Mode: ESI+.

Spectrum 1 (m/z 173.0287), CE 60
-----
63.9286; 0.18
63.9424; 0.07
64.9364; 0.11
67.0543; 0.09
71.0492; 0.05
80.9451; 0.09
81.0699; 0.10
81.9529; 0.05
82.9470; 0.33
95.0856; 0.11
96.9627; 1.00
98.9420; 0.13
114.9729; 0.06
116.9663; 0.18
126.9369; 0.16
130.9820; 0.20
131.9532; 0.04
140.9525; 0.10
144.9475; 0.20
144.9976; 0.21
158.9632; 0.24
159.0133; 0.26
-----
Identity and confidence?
Likely inorganic or metal-containing ion. Confidence 0.80. The spectrum may be mixed. RT = 344 s

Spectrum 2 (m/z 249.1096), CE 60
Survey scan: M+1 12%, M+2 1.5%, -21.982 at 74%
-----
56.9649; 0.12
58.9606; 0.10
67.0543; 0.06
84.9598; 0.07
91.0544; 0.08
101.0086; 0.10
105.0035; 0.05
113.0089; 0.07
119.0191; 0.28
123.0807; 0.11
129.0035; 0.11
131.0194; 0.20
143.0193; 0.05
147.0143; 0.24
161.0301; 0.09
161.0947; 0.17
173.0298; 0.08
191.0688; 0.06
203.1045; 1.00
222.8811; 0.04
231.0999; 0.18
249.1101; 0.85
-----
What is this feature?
Ion C12H18NaO4+, likely [M+Na]+ of C12H18O4; structure open. Confidence 0.72. RT = 344 s.
Peak assignments: 249.1101: C12H18NaO4+ precursor | 231.0999: C12H16NaO3+ loss of H2O | 203.1045: C11H16NaO2+ loss of CH2O2 | 191.0688: C9H12NaO3+ loss of C3H6O | 161.0947: C9H14NaO+ loss of C3H4O3 | 123.0807: C8H11O+ loss of C4H7NaO3 | 91.0544: C7H7+ loss of C5H11NaO4 | 67.0543: C5H7+ loss of C7H11NaO4

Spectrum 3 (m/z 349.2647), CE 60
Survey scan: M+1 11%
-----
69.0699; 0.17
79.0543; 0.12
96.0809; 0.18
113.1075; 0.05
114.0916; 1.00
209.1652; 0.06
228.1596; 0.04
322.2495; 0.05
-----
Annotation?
Likely multiply charged ion. This ion alone may not settle the call. Confidence 0.90. RT = 346 s

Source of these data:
Sample origin: Cormus domestica
Acquired on: Thermo Q Exactive Orbitrap
Sample metadata: time: T3 (ripening stage 3); extract: ethanol:water 4:1; material: fruit; method: positive mode, data-dependent top5 MS2; chromatography: Reversed phase; ACQUITY UPLC BEH C18 (100 x 2.1mm,1.7um)
Data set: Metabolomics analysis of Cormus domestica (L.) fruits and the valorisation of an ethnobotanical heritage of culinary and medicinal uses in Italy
